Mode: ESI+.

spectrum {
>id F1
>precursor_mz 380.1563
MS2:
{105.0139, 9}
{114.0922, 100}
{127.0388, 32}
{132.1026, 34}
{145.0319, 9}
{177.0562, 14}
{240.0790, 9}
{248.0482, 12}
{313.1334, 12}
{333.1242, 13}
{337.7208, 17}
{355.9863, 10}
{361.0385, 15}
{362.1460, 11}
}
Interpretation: Losses from the precursor: H2O to 362.1460. Low-mass fragments fit 132.1026 C6H14NO2+, 114.0922 C6H12NO+. No confident formula. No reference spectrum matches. Eluted at 2.5 min.

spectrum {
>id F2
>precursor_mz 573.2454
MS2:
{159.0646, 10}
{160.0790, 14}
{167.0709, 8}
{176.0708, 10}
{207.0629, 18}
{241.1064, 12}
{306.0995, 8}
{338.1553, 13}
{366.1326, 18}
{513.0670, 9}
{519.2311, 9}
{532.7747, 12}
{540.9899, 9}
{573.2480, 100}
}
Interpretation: Tentative composition C29H37N2O10+. A better scan would help confirm this. Eluted at 2.5 min.
Peaks:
- 159.0646 = C7H11O4+
- 167.0709 = C9H11O3+
- 176.0708 = C10H10NO2+
- 241.1064 = C12H17O5+
- 366.1326 = C21H20NO5+
- 519.2311 = C26H35N2O9+ loss of C3H2O
- 573.2480 = C29H37N2O10+ (precursor)

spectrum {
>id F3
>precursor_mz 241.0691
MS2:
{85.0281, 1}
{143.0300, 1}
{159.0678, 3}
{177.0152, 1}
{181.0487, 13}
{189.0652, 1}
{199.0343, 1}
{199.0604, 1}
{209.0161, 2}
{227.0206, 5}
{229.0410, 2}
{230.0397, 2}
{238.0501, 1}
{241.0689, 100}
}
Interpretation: C9H14NaO6+; most likely C9H14O6 as [M+Na]+. No structure assigned. A better scan would help confirm this. Eluted at 2.5 min.
Ranked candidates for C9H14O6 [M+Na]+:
- triacetin, CC(=O)OCC(COC(C)=O)OC(C)=O 0.35
- dimethyl 3-acetyloxypentanedioate, COC(=O)CC(CC(=O)OC)OC(C)=O 0.03
- other 0.62
Peaks:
- 85.0281 = C4H5O2+ loss of C5H9NaO4
- 143.0300 = C4H8NaO4+ loss of C5H6O2
- 181.0487 = C9H9O4+ loss of H5NaO2
- 199.0604 = C9H11O5+ loss of H3NaO
- 241.0689 = C9H14NaO6+ (precursor)

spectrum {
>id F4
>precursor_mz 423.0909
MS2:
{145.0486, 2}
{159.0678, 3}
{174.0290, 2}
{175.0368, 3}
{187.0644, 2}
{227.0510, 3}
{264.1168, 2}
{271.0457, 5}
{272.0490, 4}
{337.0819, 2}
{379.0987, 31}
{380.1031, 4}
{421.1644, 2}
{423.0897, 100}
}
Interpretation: Tentative composition C17H20NaO11+. A better scan would help confirm this. Eluted at 2.5 min.
Peaks:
- 145.0486 = C6H9O4+
- 175.0368 = C8H8NaO3+
- 227.0510 = C8H12NaO6+ loss of C9H8O5
- 271.0457 = C11H11O8+ loss of C6H9NaO3
- 379.0987 = C16H20NaO9+ loss of CO2
- 423.0897 = C17H20NaO11+ (precursor)

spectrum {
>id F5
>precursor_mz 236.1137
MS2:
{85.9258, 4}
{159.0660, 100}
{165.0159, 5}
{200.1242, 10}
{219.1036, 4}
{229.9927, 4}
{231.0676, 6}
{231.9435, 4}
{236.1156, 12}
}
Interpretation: Tentative composition C10H14N5O2+. Eluted at 2.5 min.
Peaks:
- 159.0660 = C8H7N4+ loss of C2H7NO2
- 236.1156 = C10H14N5O2+ (precursor)

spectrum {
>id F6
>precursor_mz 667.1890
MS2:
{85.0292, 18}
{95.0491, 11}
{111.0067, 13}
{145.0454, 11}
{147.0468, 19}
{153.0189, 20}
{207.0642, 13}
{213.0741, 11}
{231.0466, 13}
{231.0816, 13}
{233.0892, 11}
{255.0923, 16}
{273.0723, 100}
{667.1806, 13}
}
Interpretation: The ion is C30H35O17+. A better scan would help confirm this. Eluted at 2.5 min.

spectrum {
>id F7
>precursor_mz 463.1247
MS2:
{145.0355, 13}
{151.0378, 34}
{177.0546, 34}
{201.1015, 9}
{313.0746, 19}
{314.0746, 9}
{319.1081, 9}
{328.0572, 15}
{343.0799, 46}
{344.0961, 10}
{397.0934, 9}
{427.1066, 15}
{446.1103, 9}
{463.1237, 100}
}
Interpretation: Tentative composition C22H23O11+. Eluted at 2.5 min.
Peaks:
- 151.0378 = C8H7O3+
- 177.0546 = C10H9O3+
- 313.0746 = C10H17O11+ loss of C12H6
- 343.0799 = C18H15O7+ loss of C4H8O4
- 397.0934 = C21H17O8+ loss of CH6O3
- 463.1237 = C22H23O11+ (precursor)

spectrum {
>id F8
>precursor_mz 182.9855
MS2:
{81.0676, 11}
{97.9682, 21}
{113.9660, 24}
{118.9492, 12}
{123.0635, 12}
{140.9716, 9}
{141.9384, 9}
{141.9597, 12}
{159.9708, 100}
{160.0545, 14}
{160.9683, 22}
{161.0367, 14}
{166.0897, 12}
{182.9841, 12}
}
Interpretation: Likely inorganic or metal-containing ion. A better scan would help confirm this. Eluted at 2.6 min.

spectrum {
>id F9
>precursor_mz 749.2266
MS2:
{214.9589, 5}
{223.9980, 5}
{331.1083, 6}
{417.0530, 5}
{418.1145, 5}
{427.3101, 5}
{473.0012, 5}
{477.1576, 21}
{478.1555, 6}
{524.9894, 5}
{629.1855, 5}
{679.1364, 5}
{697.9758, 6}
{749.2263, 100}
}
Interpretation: The ion is C33H42NaO18+. This ion alone may not settle the call. Eluted at 2.6 min.

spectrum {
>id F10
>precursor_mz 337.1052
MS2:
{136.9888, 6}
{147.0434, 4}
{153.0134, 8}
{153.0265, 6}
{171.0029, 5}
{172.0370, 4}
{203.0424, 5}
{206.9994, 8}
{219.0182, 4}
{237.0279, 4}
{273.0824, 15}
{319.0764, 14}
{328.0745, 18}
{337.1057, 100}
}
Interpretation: Tentative composition C18H18NaO5+. This ion alone may not settle the call. Eluted at 2.6 min.

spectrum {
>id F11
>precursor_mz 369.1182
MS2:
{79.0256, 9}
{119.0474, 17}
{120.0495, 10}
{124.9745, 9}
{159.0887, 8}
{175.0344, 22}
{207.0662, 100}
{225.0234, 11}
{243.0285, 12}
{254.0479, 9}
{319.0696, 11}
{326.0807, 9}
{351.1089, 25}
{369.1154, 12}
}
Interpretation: C17H21O9+; most likely C17H20O9 as [M+H]+. No structure assigned. Eluted at 2.6 min.
Peaks:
- 207.0662 = C11H11O4+ loss of C6H10O5
- 225.0234 = C6H9O9+ loss of C11H12
- 351.1089 = C17H19O8+ loss of H2O
- 369.1154 = C17H21O9+ (precursor)

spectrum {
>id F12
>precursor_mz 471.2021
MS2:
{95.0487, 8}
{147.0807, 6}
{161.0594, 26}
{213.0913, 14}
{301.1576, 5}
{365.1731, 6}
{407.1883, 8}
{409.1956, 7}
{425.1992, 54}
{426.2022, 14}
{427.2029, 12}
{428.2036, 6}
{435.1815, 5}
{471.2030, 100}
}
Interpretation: The ion is C26H31O8+. Eluted at 2.6 min.

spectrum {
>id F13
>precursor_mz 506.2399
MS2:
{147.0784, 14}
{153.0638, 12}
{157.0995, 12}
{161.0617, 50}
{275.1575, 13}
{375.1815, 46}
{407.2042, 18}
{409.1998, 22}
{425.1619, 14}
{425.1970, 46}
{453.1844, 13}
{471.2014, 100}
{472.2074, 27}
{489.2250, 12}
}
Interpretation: Tentative composition C26H36NO9+. A better scan would help confirm this. Eluted at 2.6 min.
Peaks:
- 375.1815 = C21H27O6+ loss of C5H9NO3
- 407.2042 = C22H31O7+ loss of C4H5NO2
- 409.1998 = C25H29O5+ loss of CH7NO4
- 425.1619 = C24H25O7+ loss of C2H11NO2
- 425.1970 = C25H29O6+ loss of CH7NO3
- 471.2014 = C26H31O8+ loss of H2O + NH3

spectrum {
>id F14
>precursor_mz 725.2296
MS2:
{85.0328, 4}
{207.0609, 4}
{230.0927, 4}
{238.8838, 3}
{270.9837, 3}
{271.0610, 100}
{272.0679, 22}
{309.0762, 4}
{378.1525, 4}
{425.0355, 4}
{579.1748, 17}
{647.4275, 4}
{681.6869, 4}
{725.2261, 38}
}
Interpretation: Tentatively Ligustroflavone, CC1OC(OCC2OC(Oc3cc(O)c4c(=O)cc(-c5ccc(O)cc5)oc4c3)C(OC3OC(C)C(O)C(O)C3O)C(O)C2O)C(O)C(O)C1O or a related isomer (C33H40O18, [M+H]+). Eluted at 2.7 min.
Ranked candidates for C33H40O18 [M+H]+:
- Ligustroflavone, CC1OC(OCC2OC(Oc3cc(O)c4c(=O)cc(-c5ccc(O)cc5)oc4c3)C(OC3OC(C)C(O)C(O)C3O)C(O)C2O)C(O)C(O)C1O 0.52
- CC1OC(OC2C(CO)OC(Oc3cc(O)c4c(=O)cc(-c5ccc(O)cc5)oc4c3)C(OC3OC(C)C(O)C(O)C3O)C2O)C(O)C(O)C1O 0.04
- other 0.44
Peaks:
- 271.0610 = C15H11O5+
- 579.1748 = C27H31O14+ loss of C6H10O4
- 725.2261 = C33H41O18+ (precursor)

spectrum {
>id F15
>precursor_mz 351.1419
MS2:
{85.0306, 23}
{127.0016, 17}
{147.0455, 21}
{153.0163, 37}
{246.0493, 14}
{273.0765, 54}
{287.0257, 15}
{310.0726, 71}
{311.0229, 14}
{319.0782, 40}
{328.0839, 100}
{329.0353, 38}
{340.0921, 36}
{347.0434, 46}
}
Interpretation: Tentative composition C16H24NaO7+. A better scan would help confirm this. Much of the strong signal is not assigned to this ion. Eluted at 2.7 min.

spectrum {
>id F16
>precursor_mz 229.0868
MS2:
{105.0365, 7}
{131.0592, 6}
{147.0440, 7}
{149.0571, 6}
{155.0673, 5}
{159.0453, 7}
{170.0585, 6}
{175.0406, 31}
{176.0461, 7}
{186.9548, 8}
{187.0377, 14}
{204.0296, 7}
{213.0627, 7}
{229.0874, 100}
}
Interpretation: Tentative composition C14H13O3+. Eluted at 2.8 min.

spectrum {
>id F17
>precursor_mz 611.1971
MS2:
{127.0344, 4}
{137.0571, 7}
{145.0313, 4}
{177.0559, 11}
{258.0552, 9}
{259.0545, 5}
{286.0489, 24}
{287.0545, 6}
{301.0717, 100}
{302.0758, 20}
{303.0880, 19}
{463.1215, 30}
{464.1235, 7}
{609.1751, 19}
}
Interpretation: Tentative composition C28H35O15+. Eluted at 2.8 min.
Peaks:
- 177.0559 = C10H9O3+
- 301.0717 = C16H13O6+
- 303.0880 = C16H15O6+
- 463.1215 = C22H23O11+ loss of C6H12O4

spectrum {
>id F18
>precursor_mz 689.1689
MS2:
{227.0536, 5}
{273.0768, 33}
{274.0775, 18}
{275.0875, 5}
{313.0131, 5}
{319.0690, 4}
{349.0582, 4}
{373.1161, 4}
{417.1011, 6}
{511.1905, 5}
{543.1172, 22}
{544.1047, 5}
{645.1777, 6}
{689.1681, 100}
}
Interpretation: Tentative composition C30H34NaO17+. Eluted at 3.0 min.
Peaks:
- 273.0768 = C15H13O5+
- 349.0582 = C9H17O14+
- 511.1905 = C26H32NaO9+ loss of C4H2O8
- 543.1172 = C26H23O13+ loss of C4H11NaO4
- 645.1777 = C29H34NaO15+ loss of CO2
- 689.1681 = C30H34NaO17+ (precursor)

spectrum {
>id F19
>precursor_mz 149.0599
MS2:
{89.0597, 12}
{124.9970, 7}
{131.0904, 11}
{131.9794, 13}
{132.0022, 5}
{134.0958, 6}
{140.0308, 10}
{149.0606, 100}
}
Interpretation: C9H9O2+; most likely C9H8O2 as [M+H]+. No structure assigned. Eluted at 3.0 min.

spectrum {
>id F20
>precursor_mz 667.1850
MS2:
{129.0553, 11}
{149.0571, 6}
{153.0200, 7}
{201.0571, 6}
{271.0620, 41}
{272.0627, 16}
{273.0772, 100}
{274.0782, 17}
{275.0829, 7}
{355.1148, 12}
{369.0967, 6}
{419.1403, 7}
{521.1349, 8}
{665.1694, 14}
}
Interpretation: Tentative composition C30H35O17+. Eluted at 3.0 min.
Ranked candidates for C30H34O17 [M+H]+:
- 6''-O-Malonylnaringin, CC1OC(OC2C(Oc3cc(O)c4c(c3)OC(c3ccc(O)cc3)CC4=O)OC(COC(=O)CC(=O)O)C(O)C2O)C(O)C(O)C1O 0.10
- COC(=O)CC(=O)OCC1OC(OC2=Cc3c(O)cc(O)cc3OC2c2ccc(O)cc2)C(OC2OCC(O)C(O)C2O)C(O)C1O 0.04
- other 0.86
Peaks:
- 129.0553 = C6H9O3+
- 271.0620 = C15H11O5+
- 273.0772 = C15H13O5+
- 355.1148 = C20H19O6+
- 369.0967 = C20H17O7+
- 419.1403 = C14H27O14+

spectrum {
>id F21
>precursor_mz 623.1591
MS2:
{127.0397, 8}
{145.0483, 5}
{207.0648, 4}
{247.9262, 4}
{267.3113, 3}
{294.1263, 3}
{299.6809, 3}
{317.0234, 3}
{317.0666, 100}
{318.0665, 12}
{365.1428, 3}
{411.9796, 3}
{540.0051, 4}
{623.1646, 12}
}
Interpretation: Tentatively COc1cc(-c2oc3cc(O)cc(O)c3c(=O)c2OC2OC(COC(=O)CC(C)(O)CC(=O)O)C(O)C(O)C2O)ccc1O or a related isomer (C28H30O16, [M+H]+). Eluted at 3.0 min.
Ranked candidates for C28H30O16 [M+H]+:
- COc1cc(-c2oc3cc(O)cc(O)c3c(=O)c2OC2OC(COC(=O)CC(C)(O)CC(=O)O)C(O)C(O)C2O)ccc1O 0.53
- other 0.47
Peaks:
- 127.0397 = C6H7O3+
- 145.0483 = C6H9O4+
- 317.0666 = C16H13O7+
- 623.1646 = C28H31O16+ (precursor)

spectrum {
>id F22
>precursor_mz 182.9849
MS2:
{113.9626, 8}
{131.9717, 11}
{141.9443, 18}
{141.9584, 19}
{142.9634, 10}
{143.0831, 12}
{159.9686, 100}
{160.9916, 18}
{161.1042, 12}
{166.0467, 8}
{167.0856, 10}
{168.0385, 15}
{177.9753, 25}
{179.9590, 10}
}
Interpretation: Likely inorganic or metal-containing ion. A better scan would help confirm this. Eluted at 3.0 min.

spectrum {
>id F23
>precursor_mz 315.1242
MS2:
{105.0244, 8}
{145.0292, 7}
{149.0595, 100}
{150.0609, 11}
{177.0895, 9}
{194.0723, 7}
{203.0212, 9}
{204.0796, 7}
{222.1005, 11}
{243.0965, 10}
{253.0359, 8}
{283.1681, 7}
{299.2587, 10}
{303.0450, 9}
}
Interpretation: Tentative composition C18H19O5+. A better scan would help confirm this. Eluted at 3.1 min.
Peaks:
- 145.0292 = C9H5O2+ loss of C9H14O3
- 149.0595 = C9H9O2+ loss of C9H10O3
- 177.0895 = C11H13O2+ loss of C7H6O3

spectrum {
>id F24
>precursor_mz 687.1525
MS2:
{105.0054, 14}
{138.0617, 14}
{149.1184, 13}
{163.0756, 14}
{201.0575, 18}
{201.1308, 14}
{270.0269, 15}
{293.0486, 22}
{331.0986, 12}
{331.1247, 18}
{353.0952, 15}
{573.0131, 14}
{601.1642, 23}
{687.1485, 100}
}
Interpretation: The ion is C30H32NaO17+. A better scan would help confirm this. Eluted at 3.2 min.
Peaks:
- 149.1184 = C7H17O3+
- 163.0756 = C10H11O2+
- 331.1247 = C11H23O11+
- 573.0131 = C22H14NaO17+ loss of C8H18
- 687.1485 = C30H32NaO17+ (precursor)

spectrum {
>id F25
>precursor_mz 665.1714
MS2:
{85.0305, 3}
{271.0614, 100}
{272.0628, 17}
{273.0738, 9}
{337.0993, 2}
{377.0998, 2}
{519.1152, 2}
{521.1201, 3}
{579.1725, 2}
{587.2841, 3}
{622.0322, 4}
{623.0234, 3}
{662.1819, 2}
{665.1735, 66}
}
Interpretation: C30H33O17+; most likely C30H32O17 as [M+H]+. No structure assigned. Eluted at 3.2 min.
Ranked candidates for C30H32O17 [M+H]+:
- Apigenin 7-(6''-malonylneohesperidoside), CC1OC(OC2C(Oc3cc(O)c4c(=O)cc(-c5ccc(O)cc5)oc4c3)OC(COC(=O)CC(=O)O)C(O)C2O)C(O)C(O)C1O 0.45
- other 0.55
Peaks:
- 271.0614 = C15H11O5+
- 273.0738 = C15H13O5+
- 665.1735 = C30H33O17+ (precursor)

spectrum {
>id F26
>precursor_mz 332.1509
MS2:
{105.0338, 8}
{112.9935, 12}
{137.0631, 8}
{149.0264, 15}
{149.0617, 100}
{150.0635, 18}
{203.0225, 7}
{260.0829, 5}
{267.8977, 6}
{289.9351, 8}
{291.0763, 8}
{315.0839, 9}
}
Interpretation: The ion is C18H22NO5+. A better scan would help confirm this. Much of the strong signal is not assigned to this ion. Eluted at 3.3 min.

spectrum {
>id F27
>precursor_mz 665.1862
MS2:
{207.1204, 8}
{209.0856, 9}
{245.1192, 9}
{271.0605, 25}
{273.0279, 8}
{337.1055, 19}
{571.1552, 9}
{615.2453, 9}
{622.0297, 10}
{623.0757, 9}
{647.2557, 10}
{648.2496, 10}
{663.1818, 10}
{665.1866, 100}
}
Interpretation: The ion is C32H34NaO14+. This ion alone may not settle the call. Eluted at 3.4 min.

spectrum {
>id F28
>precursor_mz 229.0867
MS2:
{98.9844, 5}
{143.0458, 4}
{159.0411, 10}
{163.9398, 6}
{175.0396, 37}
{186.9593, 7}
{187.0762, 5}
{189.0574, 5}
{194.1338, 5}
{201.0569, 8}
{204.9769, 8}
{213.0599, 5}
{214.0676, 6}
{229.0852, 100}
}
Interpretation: C14H13O3+; most likely C14H12O3 as [M+H]+. No structure assigned. Eluted at 3.4 min.

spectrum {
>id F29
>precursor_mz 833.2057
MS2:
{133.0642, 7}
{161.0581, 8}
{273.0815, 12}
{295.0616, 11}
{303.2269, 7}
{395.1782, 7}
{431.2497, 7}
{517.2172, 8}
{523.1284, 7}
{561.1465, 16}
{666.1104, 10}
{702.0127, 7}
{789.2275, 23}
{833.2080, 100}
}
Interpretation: Tentative composition C36H42NaO21+. This ion alone may not settle the call. Eluted at 3.4 min.
Peaks:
- 133.0642 = C9H9O+
- 273.0815 = C8H17O10+
- 303.2269 = C18H32NaO2+
- 833.2080 = C36H42NaO21+ (precursor)

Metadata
Source: Citrus sinensis
Instrument: maXis 4G
Study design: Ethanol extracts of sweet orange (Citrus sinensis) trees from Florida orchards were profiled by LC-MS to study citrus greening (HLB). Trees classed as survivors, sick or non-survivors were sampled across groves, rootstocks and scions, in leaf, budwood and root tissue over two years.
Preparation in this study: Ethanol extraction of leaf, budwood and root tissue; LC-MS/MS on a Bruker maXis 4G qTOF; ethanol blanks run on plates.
Disease rating: 4
Setting: orchard grove
Extract: ethanol
Material: Budwood
Strain: Ruby Red scion
Genotype: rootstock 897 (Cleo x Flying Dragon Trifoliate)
Health: Sick
Study: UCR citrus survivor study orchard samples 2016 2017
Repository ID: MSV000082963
